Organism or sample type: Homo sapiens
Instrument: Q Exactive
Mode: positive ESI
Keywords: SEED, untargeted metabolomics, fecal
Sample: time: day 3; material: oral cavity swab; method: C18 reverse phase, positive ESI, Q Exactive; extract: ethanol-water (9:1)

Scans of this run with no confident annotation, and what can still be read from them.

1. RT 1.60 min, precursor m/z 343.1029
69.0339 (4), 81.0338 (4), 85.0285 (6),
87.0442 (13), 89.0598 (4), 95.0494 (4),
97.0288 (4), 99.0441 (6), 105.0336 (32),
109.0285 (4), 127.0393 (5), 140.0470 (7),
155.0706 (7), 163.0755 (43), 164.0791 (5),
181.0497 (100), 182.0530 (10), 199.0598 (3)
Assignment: Neutral losses: C6H10O5 to 181.0497. [M+H-H2O]+ of C15H20O10; a weak lead is COc1cc(C(=O)OCC2OC(O)C(O)C(O)C2O)cc(OC)c1O or something close to it. Class: Tannins. (p = 0.55).
Ranked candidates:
COc1cc(C(=O)OCC2OC(O)C(O)C(O)C2O)cc(OC)c1O as [M+H-H2O]+ 55%
Benzoic acid + 1O, 2MeO, O-Hex, COc1cc(C(=O)OC2OC(CO)C(O)C(O)C2O)cc(OC)c1O as [M+H-H2O]+ 9%
COc1cc2cc(OC)c1OC1OC(COC2=O)C(O)C(O)C1O as [M+H]+ 3%
not listed 33%

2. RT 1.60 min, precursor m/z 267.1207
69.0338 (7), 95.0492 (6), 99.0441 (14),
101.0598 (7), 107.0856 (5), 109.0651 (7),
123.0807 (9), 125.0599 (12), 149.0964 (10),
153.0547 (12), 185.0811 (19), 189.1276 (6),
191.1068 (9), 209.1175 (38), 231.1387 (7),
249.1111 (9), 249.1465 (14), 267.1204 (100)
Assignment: Neutral losses: H2O to 249.1111. Best ion formula, uncertain: C12H20NaO5+. A better scan would help confirm this. (p = 0.79)

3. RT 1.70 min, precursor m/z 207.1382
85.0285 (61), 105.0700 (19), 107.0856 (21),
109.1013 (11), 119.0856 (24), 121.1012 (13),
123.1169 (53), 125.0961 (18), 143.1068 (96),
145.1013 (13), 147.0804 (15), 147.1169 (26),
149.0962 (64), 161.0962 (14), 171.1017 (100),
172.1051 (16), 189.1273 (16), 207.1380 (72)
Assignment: Neutral losses: H2O to 189.1273, C2H6O to 161.0962, C2H4O2 to 147.1169. Fragment formulas: 149.0962 C10H13O+, 143.1068 C8H15O2+, 123.1169 C9H15+, 85.0285 C4H5O2+. Ion formula C13H19O2+; adduct and structure open. (p = 1.00)

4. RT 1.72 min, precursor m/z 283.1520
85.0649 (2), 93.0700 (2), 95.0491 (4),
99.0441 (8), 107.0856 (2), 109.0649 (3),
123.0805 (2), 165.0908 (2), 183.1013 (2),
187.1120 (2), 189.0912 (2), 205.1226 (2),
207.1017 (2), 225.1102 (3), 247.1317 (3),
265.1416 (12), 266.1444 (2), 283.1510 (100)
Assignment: Neutral losses: H2O to 265.1416, 2 H2O to 247.1317. Low-mass fragments fit 107.0856 C8H11+, 99.0441 C5H7O2+, 93.0700 C7H9+, 85.0649 C5H9O+. Ranked ion formulas (unconfirmed): C13H24NaO5+, score 0.39.

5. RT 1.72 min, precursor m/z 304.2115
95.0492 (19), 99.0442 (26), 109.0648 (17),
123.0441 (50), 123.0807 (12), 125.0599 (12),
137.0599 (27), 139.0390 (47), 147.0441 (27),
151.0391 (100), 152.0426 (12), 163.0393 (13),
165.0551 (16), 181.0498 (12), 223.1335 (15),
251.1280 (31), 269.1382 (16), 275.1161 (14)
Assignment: Best ion formula, uncertain: C15H30NO5+. Another ion of the same compound would help confirm this. (p = 0.87)

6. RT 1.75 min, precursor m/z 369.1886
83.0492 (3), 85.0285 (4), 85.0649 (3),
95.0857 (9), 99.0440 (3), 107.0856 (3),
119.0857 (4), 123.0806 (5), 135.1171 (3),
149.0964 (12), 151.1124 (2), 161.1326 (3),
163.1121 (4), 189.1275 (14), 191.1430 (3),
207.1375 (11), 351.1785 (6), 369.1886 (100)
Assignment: Neutral losses: H2O to 351.1785. Low-mass fragments fit 163.1121 C11H15O+, 149.0964 C10H13O+, 119.0857 C9H11+, 95.0857 C7H11+, 85.0285 C4H5O2+.

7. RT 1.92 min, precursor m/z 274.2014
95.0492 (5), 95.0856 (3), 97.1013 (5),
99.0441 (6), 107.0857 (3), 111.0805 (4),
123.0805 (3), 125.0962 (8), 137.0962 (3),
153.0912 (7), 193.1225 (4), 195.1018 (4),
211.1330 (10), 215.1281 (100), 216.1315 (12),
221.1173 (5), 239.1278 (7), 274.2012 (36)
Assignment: Neutral losses: C3H9N to 215.1281. Fragment formulas: 215.1281 C11H19O4+, 211.1330 C12H19O3+, 193.1225 C12H17O2+, 99.0441 C5H7O2+, 97.1013 C7H13+, 95.0492 C6H7O+. Likely formula C14H28NO4 ([M]+, ion C14H28NO4+). (p = 0.85).
Ranked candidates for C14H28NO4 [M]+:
2-(8-carboxyoctanoyloxy)ethyl-trimethylazanium, C[N+](C)(C)CCOC(=O)CCCCCCCC(=O)O (in silico) 11%
not listed 89%

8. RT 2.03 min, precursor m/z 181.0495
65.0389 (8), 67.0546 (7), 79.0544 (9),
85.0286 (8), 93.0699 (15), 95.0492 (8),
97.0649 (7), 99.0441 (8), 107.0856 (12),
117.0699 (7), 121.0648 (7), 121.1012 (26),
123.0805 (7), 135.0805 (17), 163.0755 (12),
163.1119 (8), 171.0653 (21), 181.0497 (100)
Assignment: Neutral losses: C3H2O3 to 95.0492. Ion formula C9H9O4+; adduct and structure open. May be an in-source fragment.

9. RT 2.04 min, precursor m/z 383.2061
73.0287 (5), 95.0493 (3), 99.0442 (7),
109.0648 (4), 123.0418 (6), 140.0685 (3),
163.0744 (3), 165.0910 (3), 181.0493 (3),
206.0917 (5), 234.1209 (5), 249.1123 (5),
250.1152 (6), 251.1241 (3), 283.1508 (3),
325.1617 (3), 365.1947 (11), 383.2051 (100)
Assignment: Neutral losses: H2O to 365.1947. Best ion formula, uncertain: C18H32NaO7+. A better scan would help confirm this. (p = 0.60)

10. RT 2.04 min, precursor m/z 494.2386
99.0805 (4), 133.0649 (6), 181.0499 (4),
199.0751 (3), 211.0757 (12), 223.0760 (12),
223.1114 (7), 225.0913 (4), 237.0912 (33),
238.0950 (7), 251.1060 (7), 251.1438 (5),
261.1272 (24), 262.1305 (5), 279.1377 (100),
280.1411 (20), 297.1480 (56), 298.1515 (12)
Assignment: Main product ions: 297.1480 C19H21O3+, 237.0912 C16H13O2+. Ion formula C25H36NO9+; adduct and structure open. (p = 1.00)

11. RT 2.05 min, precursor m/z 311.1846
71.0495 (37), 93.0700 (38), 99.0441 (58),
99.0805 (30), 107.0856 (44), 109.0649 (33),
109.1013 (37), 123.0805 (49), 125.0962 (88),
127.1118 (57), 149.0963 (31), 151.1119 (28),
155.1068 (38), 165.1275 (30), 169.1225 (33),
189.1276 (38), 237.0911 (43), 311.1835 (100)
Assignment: Neutral losses: C6H10O4 to 165.1275. Fragment formulas: 155.1068 C9H15O2+, 127.1118 C8H15O+, 107.0856 C8H11+, 99.0441 C5H7O2+. Best ion formula, uncertain: C17H27O5+. (p = 0.87)

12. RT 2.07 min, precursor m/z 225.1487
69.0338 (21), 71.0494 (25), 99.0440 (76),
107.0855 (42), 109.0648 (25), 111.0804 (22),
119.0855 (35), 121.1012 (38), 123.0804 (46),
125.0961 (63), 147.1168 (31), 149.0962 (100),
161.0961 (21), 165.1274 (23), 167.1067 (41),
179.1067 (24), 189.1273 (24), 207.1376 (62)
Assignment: Neutral losses: H2O to 207.1376, 2 H2O to 189.1273, C2H6O to 179.1067, C2H4O2 to 165.1274. Peaks explained: 207.1376 C13H19O2+, 149.0962 C10H13O+, 107.0855 C8H11+, 99.0440 C5H7O2+. Best ion formula, uncertain: C13H21O3+. (p = 0.85)

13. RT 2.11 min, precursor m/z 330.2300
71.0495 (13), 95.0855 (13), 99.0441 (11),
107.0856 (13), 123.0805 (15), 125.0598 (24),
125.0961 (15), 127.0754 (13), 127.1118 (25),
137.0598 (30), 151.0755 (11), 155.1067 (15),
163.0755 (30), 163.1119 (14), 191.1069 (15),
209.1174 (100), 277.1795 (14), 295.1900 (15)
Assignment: Low-mass fragments fit 107.0856 C8H11+, 95.0855 C7H11+, 71.0495 C4H7O+.

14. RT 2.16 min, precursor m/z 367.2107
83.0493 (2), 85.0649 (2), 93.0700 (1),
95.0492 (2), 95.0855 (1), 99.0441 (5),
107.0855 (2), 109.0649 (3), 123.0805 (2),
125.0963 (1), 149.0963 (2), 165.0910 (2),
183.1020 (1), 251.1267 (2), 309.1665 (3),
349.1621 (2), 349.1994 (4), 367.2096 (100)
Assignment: Neutral losses: H2O to 349.1994. Peaks explained: 349.1994 C18H30NaO5+, 309.1665 C15H26NaO5+, 99.0441 C5H7O2+. Best ion formula, uncertain: C18H32NaO6+. (p = 0.77)

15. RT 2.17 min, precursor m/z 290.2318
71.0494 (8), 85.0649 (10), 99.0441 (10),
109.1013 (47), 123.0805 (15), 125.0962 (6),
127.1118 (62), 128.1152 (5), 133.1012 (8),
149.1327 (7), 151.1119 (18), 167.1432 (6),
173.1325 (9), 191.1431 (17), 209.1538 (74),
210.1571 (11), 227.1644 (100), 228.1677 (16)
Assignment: Peaks explained: 227.1644 C13H23O3+, 209.1538 C13H21O2+, 127.1118 C8H15O+, 109.1013 C8H13+. Likely formula C15H28O4 ([M+NH4]+, ion C15H32NO4+). (p = 0.86)

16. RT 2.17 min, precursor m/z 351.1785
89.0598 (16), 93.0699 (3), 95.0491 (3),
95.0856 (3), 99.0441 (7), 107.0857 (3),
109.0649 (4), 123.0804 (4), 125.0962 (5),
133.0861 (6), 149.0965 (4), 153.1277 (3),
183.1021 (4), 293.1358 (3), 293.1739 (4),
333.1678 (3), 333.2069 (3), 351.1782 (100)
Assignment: Neutral losses: H2O to 333.1678. Best ion formula, uncertain: C17H28NaO6+. A better scan would help confirm this. (p = 0.70)

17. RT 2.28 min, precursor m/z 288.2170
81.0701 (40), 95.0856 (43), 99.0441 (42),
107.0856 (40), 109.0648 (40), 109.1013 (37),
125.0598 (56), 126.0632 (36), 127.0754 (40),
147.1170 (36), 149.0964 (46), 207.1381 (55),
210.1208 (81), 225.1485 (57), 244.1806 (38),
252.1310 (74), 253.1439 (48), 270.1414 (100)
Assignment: Best ion formula, uncertain: C15H30NO4+. A better scan would help confirm this. (p = 0.70)

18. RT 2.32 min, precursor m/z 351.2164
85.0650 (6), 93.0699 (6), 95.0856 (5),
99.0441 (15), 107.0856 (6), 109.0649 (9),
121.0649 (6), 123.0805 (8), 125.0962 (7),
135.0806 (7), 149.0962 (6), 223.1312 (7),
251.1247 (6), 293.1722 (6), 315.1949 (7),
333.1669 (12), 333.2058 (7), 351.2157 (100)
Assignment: Neutral losses: H2O to 333.2058, 2 H2O to 315.1949. Ion formula C20H31O5+; adduct and structure open. A better scan would help confirm this. (p = 0.98)

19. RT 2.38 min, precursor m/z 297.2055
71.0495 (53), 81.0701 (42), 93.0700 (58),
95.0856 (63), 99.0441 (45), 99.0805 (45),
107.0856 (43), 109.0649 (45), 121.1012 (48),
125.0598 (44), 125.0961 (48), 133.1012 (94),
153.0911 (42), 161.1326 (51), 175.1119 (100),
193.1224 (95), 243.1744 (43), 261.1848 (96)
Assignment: Neutral losses: 2 H2O to 261.1848, 3 H2O to 243.1744. Main product ions: 261.1848 C17H25O2+, 193.1224 C12H17O2+, 133.1012 C10H13+. Likely formula C17H28O4 ([M+H]+, ion C17H29O4+). (p = 0.77).
Ranked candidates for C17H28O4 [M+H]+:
Albocycline K3, CC1=CC=CC(C)(O)CCC(=O)OC(C)C(C)CCC1O 11%
2,3-dihydrocineromycin B, CC1=CCCC(C)C(C)OC(=O)CCC(C)(O)C=CC1O 7%
not listed 82%

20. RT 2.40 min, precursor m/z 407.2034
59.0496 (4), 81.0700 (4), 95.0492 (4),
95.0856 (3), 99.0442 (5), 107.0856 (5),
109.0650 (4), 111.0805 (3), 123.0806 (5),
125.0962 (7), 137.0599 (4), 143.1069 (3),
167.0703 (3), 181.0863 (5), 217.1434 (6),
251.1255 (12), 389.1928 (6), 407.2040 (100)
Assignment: Neutral losses: H2O to 389.1928. Main product ions: 389.1928 C20H30NaO6+, 251.1255 C12H20NaO4+, 217.1434 C11H21O4+, 99.0442 C5H7O2+. Likely formula C20H32O7 ([M+Na]+, ion C20H32NaO7+). (p = 0.89)

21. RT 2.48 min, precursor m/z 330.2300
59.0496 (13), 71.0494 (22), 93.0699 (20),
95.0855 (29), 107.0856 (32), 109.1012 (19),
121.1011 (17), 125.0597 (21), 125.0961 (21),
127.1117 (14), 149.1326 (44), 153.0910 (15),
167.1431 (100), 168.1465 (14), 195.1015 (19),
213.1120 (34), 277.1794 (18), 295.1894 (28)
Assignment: Low-mass fragments fit 149.1326 C11H17+, 107.0856 C8H11+, 95.0855 C7H11+, 93.0699 C7H9+, 71.0494 C4H7O+.

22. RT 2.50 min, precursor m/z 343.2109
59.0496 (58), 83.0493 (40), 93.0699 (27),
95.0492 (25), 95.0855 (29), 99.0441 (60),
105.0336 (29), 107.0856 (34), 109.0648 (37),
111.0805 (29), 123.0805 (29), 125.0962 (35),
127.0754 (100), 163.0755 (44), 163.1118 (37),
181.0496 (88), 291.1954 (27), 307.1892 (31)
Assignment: Neutral losses: 2 H2O to 307.1892. Peaks explained: 181.0496 C9H9O4+, 163.0755 C10H11O2+, 127.0754 C7H11O2+, 99.0441 C5H7O2+, 83.0493 C5H7O+, 59.0496 C3H7O+. Likely formula C18H30O6 ([M+H]+, ion C18H31O6+). (p = 0.80)

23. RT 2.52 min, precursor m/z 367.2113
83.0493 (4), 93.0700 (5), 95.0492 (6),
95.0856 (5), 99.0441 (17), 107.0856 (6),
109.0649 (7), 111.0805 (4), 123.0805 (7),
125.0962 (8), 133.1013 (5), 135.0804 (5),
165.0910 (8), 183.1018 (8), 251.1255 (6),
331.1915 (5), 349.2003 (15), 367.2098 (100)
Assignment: Neutral losses: H2O to 349.2003, 2 H2O to 331.1915. Fragments: 349.2003 C18H30NaO5+, 183.1018 C10H15O3+, 165.0910 C10H13O2+, 99.0441 C5H7O2+. Best ion formula, uncertain: C18H32NaO6+. (p = 0.77)

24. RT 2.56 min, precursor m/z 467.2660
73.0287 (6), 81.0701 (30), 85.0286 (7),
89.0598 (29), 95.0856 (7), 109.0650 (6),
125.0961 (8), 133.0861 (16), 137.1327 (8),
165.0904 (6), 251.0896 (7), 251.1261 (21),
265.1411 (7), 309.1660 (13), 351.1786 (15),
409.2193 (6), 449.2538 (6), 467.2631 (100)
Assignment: Low-mass fragments fit 137.1327 C10H17+, 133.0861 C6H13O3+, 95.0856 C7H11+, 89.0598 C4H9O2+, 81.0701 C6H9+.

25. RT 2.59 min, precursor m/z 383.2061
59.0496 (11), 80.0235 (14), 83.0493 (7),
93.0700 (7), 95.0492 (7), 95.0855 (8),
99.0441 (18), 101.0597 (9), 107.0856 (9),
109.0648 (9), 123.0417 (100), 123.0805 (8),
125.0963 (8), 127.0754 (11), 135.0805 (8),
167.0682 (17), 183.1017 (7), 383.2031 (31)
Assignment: Best ion formula, uncertain: C20H31O7+. Another ion of the same compound would help confirm this. Some main peaks are unassigned, so the spectrum may be mixed.
